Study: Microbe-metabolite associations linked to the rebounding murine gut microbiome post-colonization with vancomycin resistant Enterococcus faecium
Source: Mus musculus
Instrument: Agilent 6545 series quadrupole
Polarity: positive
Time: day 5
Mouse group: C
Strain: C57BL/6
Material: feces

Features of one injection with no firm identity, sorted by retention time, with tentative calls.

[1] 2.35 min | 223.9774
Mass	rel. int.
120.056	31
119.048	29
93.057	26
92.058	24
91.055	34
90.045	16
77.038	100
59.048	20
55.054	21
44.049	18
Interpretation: Not annotated.

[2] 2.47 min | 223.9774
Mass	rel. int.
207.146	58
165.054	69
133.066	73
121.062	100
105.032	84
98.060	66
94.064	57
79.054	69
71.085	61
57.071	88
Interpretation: No confident match or formula.

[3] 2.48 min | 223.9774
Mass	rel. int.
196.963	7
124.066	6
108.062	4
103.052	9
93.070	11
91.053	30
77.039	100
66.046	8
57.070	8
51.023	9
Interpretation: No confident match or formula.
